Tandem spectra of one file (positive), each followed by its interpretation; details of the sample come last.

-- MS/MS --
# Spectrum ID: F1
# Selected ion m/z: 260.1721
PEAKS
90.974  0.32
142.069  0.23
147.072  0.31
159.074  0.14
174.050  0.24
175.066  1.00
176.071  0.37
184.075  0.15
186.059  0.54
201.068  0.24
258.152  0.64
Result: Likely calcium adduct ion: CaC15H26N+. This scan alone may not settle the call. Confidence 0.73. RT 7.1 min.

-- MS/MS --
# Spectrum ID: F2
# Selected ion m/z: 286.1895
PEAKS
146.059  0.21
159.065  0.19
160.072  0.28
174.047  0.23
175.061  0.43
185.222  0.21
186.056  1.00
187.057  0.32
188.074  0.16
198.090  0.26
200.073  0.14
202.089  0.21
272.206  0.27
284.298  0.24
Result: Likely calcium adduct ion: CaC17H28N+. This scan alone may not settle the call. Confidence 0.75. RT 7.3 min.

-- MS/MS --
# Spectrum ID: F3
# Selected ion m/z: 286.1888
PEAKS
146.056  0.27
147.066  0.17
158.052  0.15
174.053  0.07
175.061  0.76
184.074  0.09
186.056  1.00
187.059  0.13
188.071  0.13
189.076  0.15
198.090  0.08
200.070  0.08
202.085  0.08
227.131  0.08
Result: Likely calcium adduct ion: CaC15H29NNa+. Confidence 0.79. RT 7.1 min.

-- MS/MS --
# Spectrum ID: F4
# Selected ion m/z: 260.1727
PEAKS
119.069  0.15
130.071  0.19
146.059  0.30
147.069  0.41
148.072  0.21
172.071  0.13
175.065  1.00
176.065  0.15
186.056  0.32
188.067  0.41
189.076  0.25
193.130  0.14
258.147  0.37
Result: Likely calcium adduct ion: CaC15H26N+. This scan alone may not settle the call. Confidence 0.52. RT 5.1 min.

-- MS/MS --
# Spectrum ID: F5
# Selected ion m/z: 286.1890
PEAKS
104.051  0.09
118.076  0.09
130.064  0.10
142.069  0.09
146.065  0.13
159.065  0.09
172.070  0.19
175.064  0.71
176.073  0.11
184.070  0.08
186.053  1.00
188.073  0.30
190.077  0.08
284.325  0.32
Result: Likely calcium adduct ion: CaC17H28N+. This scan alone may not settle the call. Confidence 0.74. RT 5.5 min.

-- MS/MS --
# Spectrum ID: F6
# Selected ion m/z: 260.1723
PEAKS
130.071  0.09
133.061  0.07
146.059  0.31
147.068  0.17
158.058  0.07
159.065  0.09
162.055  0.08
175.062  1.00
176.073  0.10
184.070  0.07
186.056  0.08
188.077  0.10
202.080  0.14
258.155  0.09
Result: Likely calcium adduct ion: CaC15H26N+. This scan alone may not settle the call. Confidence 0.70. RT 7.0 min.

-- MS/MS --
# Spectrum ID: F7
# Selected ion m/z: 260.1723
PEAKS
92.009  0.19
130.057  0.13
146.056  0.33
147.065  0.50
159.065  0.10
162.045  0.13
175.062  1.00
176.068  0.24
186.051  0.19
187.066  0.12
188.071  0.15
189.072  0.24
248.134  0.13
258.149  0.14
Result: Likely calcium adduct ion: CaC15H26N+. This scan alone may not settle the call. Confidence 0.68. RT 7.2 min.

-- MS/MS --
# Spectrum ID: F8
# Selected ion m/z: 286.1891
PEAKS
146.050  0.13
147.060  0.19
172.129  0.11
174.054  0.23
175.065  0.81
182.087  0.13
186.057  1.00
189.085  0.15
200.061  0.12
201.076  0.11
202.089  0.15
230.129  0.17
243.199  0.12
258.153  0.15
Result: Likely calcium adduct ion: CaC17H28N+. This scan alone may not settle the call. Confidence 0.70. RT 6.2 min.

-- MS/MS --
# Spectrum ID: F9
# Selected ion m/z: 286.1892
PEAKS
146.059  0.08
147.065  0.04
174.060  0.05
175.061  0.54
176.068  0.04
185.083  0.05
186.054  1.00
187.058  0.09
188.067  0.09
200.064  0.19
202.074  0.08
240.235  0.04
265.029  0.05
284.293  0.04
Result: Likely calcium adduct ion: CaC15H29NNa+. Confidence 0.79. RT 7.0 min.

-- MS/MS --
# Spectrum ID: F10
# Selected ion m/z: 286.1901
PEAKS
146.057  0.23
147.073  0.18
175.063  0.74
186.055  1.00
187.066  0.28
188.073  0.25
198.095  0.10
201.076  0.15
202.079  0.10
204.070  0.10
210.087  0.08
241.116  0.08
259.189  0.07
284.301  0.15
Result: Likely calcium adduct ion: CaC17H28N+. Confidence 0.81. RT 7.0 min.

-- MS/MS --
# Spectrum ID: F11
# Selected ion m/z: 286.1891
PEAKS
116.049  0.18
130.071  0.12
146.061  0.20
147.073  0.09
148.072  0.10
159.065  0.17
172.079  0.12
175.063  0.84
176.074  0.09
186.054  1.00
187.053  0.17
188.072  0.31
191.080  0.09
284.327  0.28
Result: Likely calcium adduct ion: CaC17H28N+. This scan alone may not settle the call. Confidence 0.74. RT 5.4 min.

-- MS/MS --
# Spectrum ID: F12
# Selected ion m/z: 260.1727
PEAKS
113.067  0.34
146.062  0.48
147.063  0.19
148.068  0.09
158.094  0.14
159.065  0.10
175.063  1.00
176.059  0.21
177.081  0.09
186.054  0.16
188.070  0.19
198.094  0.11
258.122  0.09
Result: Likely calcium adduct ion: CaC15H26N+. This scan alone may not settle the call. Confidence 0.63. RT 7.0 min.

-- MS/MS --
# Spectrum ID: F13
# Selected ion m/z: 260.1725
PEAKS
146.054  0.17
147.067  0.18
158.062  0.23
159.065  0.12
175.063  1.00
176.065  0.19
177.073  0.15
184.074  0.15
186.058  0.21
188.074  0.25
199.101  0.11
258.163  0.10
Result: Likely calcium adduct ion: CaC15H26N+. This scan alone may not settle the call. Confidence 0.71. RT 6.9 min.

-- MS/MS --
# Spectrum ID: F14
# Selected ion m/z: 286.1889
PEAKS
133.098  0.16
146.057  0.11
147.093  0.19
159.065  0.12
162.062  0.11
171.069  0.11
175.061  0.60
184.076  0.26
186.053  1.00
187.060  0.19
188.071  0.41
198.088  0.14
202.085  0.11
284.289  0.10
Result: Likely calcium adduct ion: CaC17H28N+. This scan alone may not settle the call. Confidence 0.76. RT 6.8 min.

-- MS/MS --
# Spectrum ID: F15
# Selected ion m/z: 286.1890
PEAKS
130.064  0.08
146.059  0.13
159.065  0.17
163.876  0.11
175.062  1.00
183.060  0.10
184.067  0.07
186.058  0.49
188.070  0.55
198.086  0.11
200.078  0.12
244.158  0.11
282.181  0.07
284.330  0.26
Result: Likely calcium adduct ion: CaC17H28N+. This scan alone may not settle the call. Confidence 0.78. RT 5.8 min.

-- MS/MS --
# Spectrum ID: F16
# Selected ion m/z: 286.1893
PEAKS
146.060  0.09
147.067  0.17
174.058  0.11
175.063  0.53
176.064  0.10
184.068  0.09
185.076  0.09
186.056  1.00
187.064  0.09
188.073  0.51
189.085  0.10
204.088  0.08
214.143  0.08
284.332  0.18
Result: Likely calcium adduct ion: CaC17H28N+. This scan alone may not settle the call. Confidence 0.74. RT 5.8 min.

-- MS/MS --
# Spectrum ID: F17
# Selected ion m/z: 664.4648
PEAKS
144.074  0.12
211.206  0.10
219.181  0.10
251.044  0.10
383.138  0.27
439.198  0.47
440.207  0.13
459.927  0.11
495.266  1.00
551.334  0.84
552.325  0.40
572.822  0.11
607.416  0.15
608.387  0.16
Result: Ion formula probably C42H64O4P+. What was isolated is the M+1 isotope of that ion. Confidence 0.52. RT 6.8 min.

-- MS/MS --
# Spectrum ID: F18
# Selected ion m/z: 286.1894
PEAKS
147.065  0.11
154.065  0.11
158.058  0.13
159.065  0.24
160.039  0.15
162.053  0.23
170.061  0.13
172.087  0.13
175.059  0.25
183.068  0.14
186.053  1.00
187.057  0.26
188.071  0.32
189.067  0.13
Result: Likely calcium adduct ion: CaC17H28N+. This scan alone may not settle the call. Confidence 0.74. RT 6.8 min.

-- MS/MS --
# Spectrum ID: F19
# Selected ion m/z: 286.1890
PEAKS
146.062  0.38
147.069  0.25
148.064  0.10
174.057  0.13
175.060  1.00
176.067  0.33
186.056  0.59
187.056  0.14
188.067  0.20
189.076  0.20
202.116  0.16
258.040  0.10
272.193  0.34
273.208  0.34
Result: Likely calcium adduct ion: CaC17H28N+. This scan alone may not settle the call. Confidence 0.78. RT 6.3 min.

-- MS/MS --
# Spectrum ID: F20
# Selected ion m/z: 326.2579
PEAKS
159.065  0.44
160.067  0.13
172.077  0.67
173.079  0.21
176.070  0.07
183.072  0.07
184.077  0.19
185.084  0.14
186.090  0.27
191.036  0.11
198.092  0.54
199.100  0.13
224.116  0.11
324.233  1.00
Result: Likely calcium adduct ion: CaC17H38N2O+. Confidence 0.68. RT 5.1 min.

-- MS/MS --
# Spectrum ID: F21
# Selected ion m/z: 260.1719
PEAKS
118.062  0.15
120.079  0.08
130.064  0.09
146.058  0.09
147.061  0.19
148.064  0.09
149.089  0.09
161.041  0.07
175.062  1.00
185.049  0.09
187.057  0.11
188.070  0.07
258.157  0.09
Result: Likely calcium adduct ion: CaC15H26N+. This scan alone may not settle the call. Confidence 0.71. RT 6.9 min.

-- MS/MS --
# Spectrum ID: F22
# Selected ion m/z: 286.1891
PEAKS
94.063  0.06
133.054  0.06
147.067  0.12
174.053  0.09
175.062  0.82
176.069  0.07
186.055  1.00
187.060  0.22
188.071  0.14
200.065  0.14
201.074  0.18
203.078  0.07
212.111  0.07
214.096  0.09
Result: Likely calcium adduct ion: CaC17H28N+. This scan alone may not settle the call. Confidence 0.76. RT 5.3 min.

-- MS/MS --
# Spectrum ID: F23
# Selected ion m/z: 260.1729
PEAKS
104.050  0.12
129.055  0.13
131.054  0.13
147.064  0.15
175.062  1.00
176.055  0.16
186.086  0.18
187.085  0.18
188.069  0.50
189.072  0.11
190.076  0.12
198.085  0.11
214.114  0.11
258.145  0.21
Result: Likely calcium adduct ion: CaC15H26N+. This scan alone may not settle the call. Confidence 0.65. RT 7.2 min.

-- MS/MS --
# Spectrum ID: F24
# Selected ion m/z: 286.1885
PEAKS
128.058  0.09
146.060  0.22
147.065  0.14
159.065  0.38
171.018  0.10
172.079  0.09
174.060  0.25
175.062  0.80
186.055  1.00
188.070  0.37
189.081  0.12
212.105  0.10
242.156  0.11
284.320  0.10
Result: Likely calcium adduct ion: CaC17H28N+. Confidence 0.81. RT 7.2 min.

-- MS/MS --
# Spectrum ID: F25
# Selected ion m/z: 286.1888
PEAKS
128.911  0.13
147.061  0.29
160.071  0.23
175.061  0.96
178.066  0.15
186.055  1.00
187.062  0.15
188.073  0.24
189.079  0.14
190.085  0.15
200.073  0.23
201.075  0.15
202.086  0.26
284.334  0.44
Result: Likely calcium adduct ion: CaC17H28N+. This scan alone may not settle the call. Confidence 0.72. RT 5.9 min.

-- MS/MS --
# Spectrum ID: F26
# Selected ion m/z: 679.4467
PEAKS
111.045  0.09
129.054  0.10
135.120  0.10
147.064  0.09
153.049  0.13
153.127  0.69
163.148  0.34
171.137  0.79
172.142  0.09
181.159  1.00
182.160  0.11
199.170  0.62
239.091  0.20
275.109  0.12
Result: Ion formula probably C44H59N2O4+. Another ion of the same compound would help confirm this. Confidence 0.53. RT 5.4 min.
Fragment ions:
111.045 C6H7O2+
129.054 C6H9O3+
147.064 C6H11O4+
153.127 C10H17O+
163.148 C12H19+
171.137 C10H19O2+
181.159 C12H21O+
199.170 C12H23O2+
275.109 C19H15O2+

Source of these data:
Species: Pseudomonas aeruginosa
Instrument: microTOF LC
Strain: PA14
Extract: ethyl acetate/methanol
Genotype: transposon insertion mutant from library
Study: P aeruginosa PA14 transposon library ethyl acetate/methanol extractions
